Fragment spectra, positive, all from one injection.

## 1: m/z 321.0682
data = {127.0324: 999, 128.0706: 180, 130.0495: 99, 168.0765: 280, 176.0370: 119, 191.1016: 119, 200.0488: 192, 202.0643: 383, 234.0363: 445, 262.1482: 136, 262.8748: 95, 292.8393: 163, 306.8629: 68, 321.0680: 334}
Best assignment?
Likely formula C10H16N4O4S2 ([M+H]+, ion C10H17N4O4S2+). Likely class: Carboxylic acids and derivatives. Confidence 0.87. It comes off at 116 s.
Assigned peaks: 321.0680 = C10H17N4O4S2+ (precursor); 234.0363 = C7H12N3O2S2+ (C3H5NO2 lost); 202.0643 = C7H12N3O2S+ (C3H5NO2S lost); 200.0488 = C7H10N3O2S+ (C3H7NO2S lost); 168.0765 = C7H10N3O2+ (C3H7NO2S2 lost); 130.0495 = C5H8NO3+ (C5H9N3OS2 lost); 128.0706 = C6H10NO2+ (C4H7N3O2S2 lost); 127.0324 = C5H7N2S+ (C5H10N2O4S lost)
Possible structures for C10H16N4O4S2 [M+H]+ (probability): Cn1cnc(SSCC(N)C(=O)O)c1CC(N)C(=O)O (in silico), p=0.21; not listed, p=0.79

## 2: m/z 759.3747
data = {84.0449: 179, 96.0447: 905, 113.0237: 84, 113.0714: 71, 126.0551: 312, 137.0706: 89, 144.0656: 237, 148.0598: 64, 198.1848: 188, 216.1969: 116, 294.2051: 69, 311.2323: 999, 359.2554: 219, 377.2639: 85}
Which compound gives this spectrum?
By mass alone: 144.0656 C6H10NO3+, 126.0551 C6H8NO2+, 113.0714 C5H9N2O+, 113.0237 C5H5O3+, 96.0447 C5H6NO+, 84.0449 C4H6NO+. Commonly read as 84.0449 (glutamate or glutamine fragment), though other structures fit. No confident formula. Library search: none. It comes off at 117 s.

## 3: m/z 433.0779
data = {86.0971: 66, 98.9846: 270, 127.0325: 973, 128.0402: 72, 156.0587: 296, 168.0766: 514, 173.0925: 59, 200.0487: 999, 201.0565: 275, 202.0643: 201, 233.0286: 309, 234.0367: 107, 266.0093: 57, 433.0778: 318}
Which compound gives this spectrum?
Likely formula C14H20N6O4S3 ([M+H]+, ion C14H21N6O4S3+). Confidence 0.88. It comes off at 117 s.
Assigned peaks: 433.0778 = C14H21N6O4S3+ (precursor); 266.0093 = C7H12N3O2S3+ (C7H9N3O2 lost); 234.0367 = C7H12N3O2S2+ (C7H9N3O2S lost); 202.0643 = C7H12N3O2S+; 200.0487 = C7H10N3O2S+; 173.0925 = C7H13N2O3+; 168.0766 = C7H10N3O2+; 156.0587 = C6H10N3S+; 127.0325 = C5H7N2S+; 86.0971 = C5H12N+
Possible structures for C14H20N6O4S3 [M+H]+ (probability): Cn1cnc(SSSc2ncn(C)c2CC(N)C(=O)O)c1CC(N)C(=O)O (in silico), p=0.19; not listed, p=0.81

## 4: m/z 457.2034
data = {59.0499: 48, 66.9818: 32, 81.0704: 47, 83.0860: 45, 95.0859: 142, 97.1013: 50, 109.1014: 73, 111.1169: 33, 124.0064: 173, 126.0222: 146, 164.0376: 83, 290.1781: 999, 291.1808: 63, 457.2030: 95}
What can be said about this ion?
By mass alone: 109.1014 C8H13+, 97.1013 C7H13+, 95.0859 C7H11+. No confident formula. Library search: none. It comes off at 117 s.

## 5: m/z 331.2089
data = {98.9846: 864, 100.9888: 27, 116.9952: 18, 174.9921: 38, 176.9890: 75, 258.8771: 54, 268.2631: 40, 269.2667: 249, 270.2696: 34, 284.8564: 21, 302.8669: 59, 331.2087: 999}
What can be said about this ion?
Likely formula C15H32O6 ([M+Na]+, ion C15H32NaO6+). This ion alone may not settle the call. Confidence 0.85. It comes off at 118 s.

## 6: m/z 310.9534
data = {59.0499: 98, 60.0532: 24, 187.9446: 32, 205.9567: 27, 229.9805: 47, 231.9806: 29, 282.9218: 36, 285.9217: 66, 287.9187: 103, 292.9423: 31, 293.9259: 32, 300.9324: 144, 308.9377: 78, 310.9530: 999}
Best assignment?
No confident formula. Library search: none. It comes off at 118 s.

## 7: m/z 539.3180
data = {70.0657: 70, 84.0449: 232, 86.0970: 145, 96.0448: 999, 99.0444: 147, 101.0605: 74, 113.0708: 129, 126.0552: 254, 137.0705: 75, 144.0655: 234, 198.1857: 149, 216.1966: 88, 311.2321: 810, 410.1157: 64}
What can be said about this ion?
By mass alone: 144.0655 C6H10NO3+, 126.0552 C6H8NO2+, 113.0708 C5H9N2O+, 101.0605 C5H9O2+, 99.0444 C5H7O2+, 96.0448 C5H6NO+, 86.0970 C5H12N+, 84.0449 C4H6NO+, 70.0657 C4H8N+. Commonly read as 84.0449 (glutamate or glutamine fragment), though other structures fit. Ranked ion formulas (unconfirmed): C25H43N6O7+ (87% of fragment height). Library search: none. It comes off at 118 s.

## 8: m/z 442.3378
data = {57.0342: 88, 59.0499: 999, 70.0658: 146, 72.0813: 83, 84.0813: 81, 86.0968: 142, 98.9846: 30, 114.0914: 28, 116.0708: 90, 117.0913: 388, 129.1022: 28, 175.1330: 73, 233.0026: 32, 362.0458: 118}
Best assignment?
[M+NH4]+ of C21H44O8, probably PPG (7), CC(O)COC(C)COC(C)COC(C)COC(C)COC(C)COC(C)CO. Likely class: Organooxygen compounds. Confidence 0.73. It comes off at 118 s.
Assigned peaks: 175.1330 = C9H19O3+; 117.0913 = C6H13O2+; 59.0499 = C3H7O+; 57.0342 = C3H5O+
Possible structures for C21H44O8 [M+NH4]+ (probability): PPG (7), CC(O)COC(C)COC(C)COC(C)COC(C)COC(C)COC(C)CO, p=0.73; not listed, p=0.27

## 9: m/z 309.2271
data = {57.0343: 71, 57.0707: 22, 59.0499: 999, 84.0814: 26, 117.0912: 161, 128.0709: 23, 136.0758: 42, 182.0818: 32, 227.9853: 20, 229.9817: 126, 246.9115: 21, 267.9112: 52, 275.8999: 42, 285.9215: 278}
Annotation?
Likely formula C15H32O6 ([M+H]+, ion C15H33O6+). Likely class: Organooxygen compounds. This scan alone may not settle the call. Confidence 0.92. It comes off at 119 s.
Assigned peaks: 117.0912 = C6H13O2+ (C9H20O4 lost); 59.0499 = C3H7O+; 57.0343 = C3H5O+

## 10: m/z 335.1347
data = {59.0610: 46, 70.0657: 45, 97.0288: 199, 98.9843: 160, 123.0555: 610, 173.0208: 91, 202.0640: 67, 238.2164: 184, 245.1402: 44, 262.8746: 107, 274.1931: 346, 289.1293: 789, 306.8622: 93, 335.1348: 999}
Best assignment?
Losses from the precursor: CH2O2 to 289.1293. By mass alone: 123.0555 C6H7N2O+, 97.0288 C5H5O2+, 70.0657 C4H8N+, 59.0610 C2H7N2+. No confident formula. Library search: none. It comes off at 119 s.

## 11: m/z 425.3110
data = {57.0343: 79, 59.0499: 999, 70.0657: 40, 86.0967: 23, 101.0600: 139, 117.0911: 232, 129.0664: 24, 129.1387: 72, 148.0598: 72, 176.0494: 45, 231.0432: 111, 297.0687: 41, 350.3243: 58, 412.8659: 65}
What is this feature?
[M+H]+ of C21H44O8; probably PPG (7), CC(O)COC(C)COC(C)COC(C)COC(C)COC(C)COC(C)CO or a near isomer. Likely class: Organooxygen compounds. Confidence 0.88. It comes off at 120 s.
Assigned peaks: 117.0911 = C6H13O2+; 101.0600 = C5H9O2+; 59.0499 = C3H7O+; 57.0343 = C3H5O+
Possible structures for C21H44O8 [M+H]+ (probability): PPG (7), CC(O)COC(C)COC(C)COC(C)COC(C)COC(C)COC(C)CO, p=0.49; CC(O)COCC(C)OCC(C)OCC(C)OCC(C)OCC(C)OCC(C)O, p=0.06; not listed, p=0.45

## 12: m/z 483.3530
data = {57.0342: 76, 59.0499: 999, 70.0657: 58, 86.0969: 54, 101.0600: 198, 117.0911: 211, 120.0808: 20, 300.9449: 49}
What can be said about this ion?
Tentatively PPG (8), CC(O)COC(C)COC(C)COC(C)COC(C)COC(C)COC(C)COC(C)CO (C24H50O9, [M+H]+). Likely class: Organooxygen compounds. Confidence 0.57. It comes off at 120 s.
Assigned peaks: 117.0911 = C6H13O2+; 101.0600 = C5H9O2+; 59.0499 = C3H7O+; 57.0342 = C3H5O+
Possible structures for C24H50O9 [M+H]+ (probability): PPG (8), CC(O)COC(C)COC(C)COC(C)COC(C)COC(C)COC(C)COC(C)CO, p=0.57; not listed, p=0.43

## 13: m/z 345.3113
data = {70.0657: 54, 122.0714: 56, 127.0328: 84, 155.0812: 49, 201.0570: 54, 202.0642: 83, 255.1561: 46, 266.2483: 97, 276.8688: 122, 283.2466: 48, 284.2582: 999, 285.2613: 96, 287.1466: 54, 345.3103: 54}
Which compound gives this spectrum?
Ion formula probably C19H41N2O3+. This scan alone may not settle the call. Confidence 0.76. It comes off at 120 s.
Assigned peaks: 345.3103 = C19H41N2O3+ (precursor); 284.2582 = C17H34NO2+ (C2H7NO lost); 266.2483 = C17H32NO+ (C2H9NO2 lost); 70.0657 = C4H8N+

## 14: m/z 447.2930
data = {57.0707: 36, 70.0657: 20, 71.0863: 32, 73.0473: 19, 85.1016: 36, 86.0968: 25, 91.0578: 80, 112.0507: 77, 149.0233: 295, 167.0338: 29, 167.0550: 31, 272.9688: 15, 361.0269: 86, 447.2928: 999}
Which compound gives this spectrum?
The ion is C21H44NaO8+. This ion alone may not settle the call. It comes off at 120 s.

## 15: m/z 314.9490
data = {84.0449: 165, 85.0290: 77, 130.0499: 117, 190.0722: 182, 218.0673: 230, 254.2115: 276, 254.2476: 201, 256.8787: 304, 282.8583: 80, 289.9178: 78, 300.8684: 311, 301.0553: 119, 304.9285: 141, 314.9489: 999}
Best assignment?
By mass alone: 85.0290 C4H5O2+, 84.0449 C4H6NO+. Commonly read as 84.0449 (glutamate or glutamine fragment), though other structures fit. No confident formula. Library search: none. It comes off at 121 s.

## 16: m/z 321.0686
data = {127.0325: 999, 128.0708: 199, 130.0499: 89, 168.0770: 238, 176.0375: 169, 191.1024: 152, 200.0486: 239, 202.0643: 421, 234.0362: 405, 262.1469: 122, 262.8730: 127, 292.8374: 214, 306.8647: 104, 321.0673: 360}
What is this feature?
Likely formula C10H16N4O4S2 ([M+H]+, ion C10H17N4O4S2+). Confidence 0.84. It comes off at 122 s.
Assigned peaks: 321.0673 = C10H17N4O4S2+ (precursor); 234.0362 = C7H12N3O2S2+ (C3H5NO2 lost); 202.0643 = C7H12N3O2S+ (C3H5NO2S lost); 200.0486 = C7H10N3O2S+ (C3H7NO2S lost); 191.1024 = C7H15N2O4+ (C3H2N2S2 lost); 176.0375 = C6H10NO3S+ (C4H7N3OS lost); 168.0770 = C7H10N3O2+ (C3H7NO2S2 lost); 130.0499 = C5H8NO3+ (C5H9N3OS2 lost); 128.0708 = C6H10NO2+ (C4H7N3O2S2 lost); 127.0325 = C5H7N2S+ (C5H10N2O4S lost)
Possible structures for C10H16N4O4S2 [M+H]+ (probability): Cn1cnc(SSCC(N)C(=O)O)c1CC(N)C(=O)O (in silico), p=0.21; not listed, p=0.79

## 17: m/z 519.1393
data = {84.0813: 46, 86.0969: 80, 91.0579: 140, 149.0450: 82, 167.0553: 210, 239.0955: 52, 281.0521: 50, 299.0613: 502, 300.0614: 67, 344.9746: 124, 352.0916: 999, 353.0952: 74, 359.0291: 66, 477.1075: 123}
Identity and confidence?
Reads as siloxane background ion. This scan alone may not settle the call. Confidence 0.93. It comes off at 122 s.

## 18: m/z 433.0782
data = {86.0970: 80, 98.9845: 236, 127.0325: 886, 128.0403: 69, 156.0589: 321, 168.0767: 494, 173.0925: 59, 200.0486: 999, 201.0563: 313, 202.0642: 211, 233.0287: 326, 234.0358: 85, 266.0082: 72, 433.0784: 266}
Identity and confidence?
Likely formula C14H20N6O4S3 ([M+H]+, ion C14H21N6O4S3+). Confidence 0.88. It comes off at 123 s.
Assigned peaks: 433.0784 = C14H21N6O4S3+ (precursor); 202.0642 = C7H12N3O2S+; 200.0486 = C7H10N3O2S+; 173.0925 = C7H13N2O3+; 168.0767 = C7H10N3O2+; 156.0589 = C6H10N3S+; 127.0325 = C5H7N2S+; 86.0970 = C5H12N+
Possible structures for C14H20N6O4S3 [M+H]+ (probability): Cn1cnc(SSSc2ncn(C)c2CC(N)C(=O)O)c1CC(N)C(=O)O (in silico), p=0.19; not listed, p=0.81

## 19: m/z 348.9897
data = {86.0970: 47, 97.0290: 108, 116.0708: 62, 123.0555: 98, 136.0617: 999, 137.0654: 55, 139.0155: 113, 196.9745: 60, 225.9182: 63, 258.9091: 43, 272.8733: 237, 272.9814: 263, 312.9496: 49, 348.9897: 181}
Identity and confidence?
The ion is C9H18Cl3NaO4P+. This scan alone may not settle the call. It comes off at 123 s.

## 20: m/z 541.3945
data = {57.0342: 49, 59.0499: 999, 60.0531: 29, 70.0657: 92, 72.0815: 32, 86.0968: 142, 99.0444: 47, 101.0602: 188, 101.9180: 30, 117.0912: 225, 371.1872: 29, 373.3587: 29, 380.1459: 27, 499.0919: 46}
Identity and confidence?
By mass alone: 117.0912 C6H13O2+, 101.0602 C5H9O2+, 86.0968 C5H12N+, 70.0657 C4H8N+. No confident formula. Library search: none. It comes off at 124 s.

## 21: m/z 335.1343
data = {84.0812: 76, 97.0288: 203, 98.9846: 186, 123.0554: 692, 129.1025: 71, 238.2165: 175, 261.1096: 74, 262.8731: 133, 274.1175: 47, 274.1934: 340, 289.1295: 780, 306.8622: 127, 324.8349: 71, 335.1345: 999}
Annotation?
Losses from the precursor: CH2O2 to 289.1295. By mass alone: 129.1025 C6H13N2O+, 123.0554 C6H7N2O+, 97.0288 C5H5O2+, 84.0812 C5H10N+. No confident formula. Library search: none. It comes off at 125 s.

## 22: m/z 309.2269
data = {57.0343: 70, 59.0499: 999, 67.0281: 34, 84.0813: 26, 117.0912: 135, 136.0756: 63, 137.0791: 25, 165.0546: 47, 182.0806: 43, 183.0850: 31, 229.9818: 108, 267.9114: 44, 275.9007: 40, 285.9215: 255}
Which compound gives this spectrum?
Likely formula C15H32O6 ([M+H]+, ion C15H33O6+). Likely class: Organooxygen compounds. This scan alone may not settle the call. Confidence 0.92. It comes off at 125 s.
Assigned peaks: 117.0912 = C6H13O2+ (C9H20O4 lost); 59.0499 = C3H7O+; 57.0343 = C3H5O+

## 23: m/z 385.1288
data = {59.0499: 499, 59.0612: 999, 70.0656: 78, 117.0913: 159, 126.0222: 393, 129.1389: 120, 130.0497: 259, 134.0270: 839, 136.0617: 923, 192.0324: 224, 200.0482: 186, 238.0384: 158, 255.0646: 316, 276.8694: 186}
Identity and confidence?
Tentatively S-adenosylhomocysteine, Nc1ncnc2c1ncn2C1OC(CSCCC(N)C(=O)O)C(O)C1O (C14H20N6O5S, [M+H]+). Likely class: 5'-deoxyribonucleosides. Confidence 0.65. It comes off at 125 s.
Assigned peaks: 134.0270 = C4H8NO2S+; 130.0497 = C5H8NO3+; 129.1389 = C7H17N2+; 126.0222 = C2H8NO3S+; 117.0913 = C6H13O2+; 70.0656 = C4H8N+; 59.0612 = C2H7N2+; 59.0499 = C3H7O+
Possible structures for C14H20N6O5S [M+H]+ (probability): S-adenosylhomocysteine, Nc1ncnc2c1ncn2C1OC(CSCCC(N)C(=O)O)C(O)C1O, p=0.65; Nc1ncnc2c1ncn2C1OC(C(O)SCCC(N)C(=O)O)CC1O, p=0.03; not listed, p=0.32

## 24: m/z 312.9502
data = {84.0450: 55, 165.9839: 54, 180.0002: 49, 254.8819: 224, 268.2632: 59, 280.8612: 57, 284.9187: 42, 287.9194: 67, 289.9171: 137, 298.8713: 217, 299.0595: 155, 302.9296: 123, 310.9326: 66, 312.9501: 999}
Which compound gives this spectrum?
Losses from the precursor: C2H4 to 284.9187. By mass alone: 84.0450 C4H6NO+. Commonly read as 84.0450 (glutamate or glutamine fragment), though other structures fit. No confident formula. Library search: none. It comes off at 125 s.

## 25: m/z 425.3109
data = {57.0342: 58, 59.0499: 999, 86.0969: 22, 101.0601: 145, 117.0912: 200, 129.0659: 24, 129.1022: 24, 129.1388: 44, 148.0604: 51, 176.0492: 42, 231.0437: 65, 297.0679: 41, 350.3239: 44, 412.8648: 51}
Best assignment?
[M+H]+ of C21H44O8; probably PPG (7), CC(O)COC(C)COC(C)COC(C)COC(C)COC(C)COC(C)CO or a near isomer. Likely class: Organooxygen compounds. This scan alone may not settle the call. Confidence 0.85. It comes off at 126 s.
Assigned peaks: 117.0912 = C6H13O2+; 101.0601 = C5H9O2+; 59.0499 = C3H7O+; 57.0342 = C3H5O+
Possible structures for C21H44O8 [M+H]+ (probability): PPG (7), CC(O)COC(C)COC(C)COC(C)COC(C)COC(C)COC(C)CO, p=0.46; CC(O)COCC(C)OCC(C)OCC(C)OCC(C)OCC(C)OCC(C)O, p=0.06; not listed, p=0.48

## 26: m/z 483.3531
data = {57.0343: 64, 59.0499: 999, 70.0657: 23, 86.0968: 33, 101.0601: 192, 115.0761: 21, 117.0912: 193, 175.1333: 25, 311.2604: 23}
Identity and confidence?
Tentatively PPG (8), CC(O)COC(C)COC(C)COC(C)COC(C)COC(C)COC(C)COC(C)CO (C24H50O9, [M+H]+). Likely class: Organooxygen compounds. Confidence 0.58. It comes off at 126 s.
Assigned peaks: 117.0912 = C6H13O2+; 101.0601 = C5H9O2+; 59.0499 = C3H7O+; 57.0343 = C3H5O+
Possible structures for C24H50O9 [M+H]+ (probability): PPG (8), CC(O)COC(C)COC(C)COC(C)COC(C)COC(C)COC(C)COC(C)CO, p=0.58; not listed, p=0.42

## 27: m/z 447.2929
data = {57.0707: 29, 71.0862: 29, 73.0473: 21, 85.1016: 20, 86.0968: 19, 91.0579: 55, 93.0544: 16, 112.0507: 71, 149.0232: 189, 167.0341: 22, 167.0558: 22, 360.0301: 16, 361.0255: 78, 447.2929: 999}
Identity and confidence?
By mass alone: 112.0507 C4H6N3O+, 93.0544 C3H9O3+, 86.0968 C5H12N+, 85.1016 C6H13+, 71.0862 C5H11+. No confident formula. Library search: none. It comes off at 127 s.

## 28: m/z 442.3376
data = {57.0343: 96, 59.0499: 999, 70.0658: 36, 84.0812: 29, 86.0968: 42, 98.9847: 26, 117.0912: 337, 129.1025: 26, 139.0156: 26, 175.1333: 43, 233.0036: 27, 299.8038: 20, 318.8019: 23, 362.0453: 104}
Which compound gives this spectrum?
[M+NH4]+ of C21H44O8, probably PPG (7), CC(O)COC(C)COC(C)COC(C)COC(C)COC(C)COC(C)CO. Likely class: Organooxygen compounds. Confidence 0.74. It comes off at 127 s.
Assigned peaks: 175.1333 = C9H19O3+; 117.0912 = C6H13O2+; 59.0499 = C3H7O+; 57.0343 = C3H5O+
Possible structures for C21H44O8 [M+NH4]+ (probability): PPG (7), CC(O)COC(C)COC(C)COC(C)COC(C)COC(C)COC(C)CO, p=0.74; not listed, p=0.26

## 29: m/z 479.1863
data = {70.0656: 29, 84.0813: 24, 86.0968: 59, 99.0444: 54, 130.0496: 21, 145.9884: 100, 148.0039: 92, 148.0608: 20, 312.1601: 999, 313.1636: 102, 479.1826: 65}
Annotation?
By mass alone: 99.0444 C5H7O2+, 86.0968 C5H12N+. No confident formula. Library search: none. It comes off at 127 s.

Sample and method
Sample origin: Bathymodiolus gladius
Instrument: Q Exactive
Study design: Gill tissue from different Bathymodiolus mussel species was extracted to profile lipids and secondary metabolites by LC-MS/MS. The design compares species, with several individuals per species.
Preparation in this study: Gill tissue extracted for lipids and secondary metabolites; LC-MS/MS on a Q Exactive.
Run details: material: gill tissue
Data set: Bathymodiolus comp
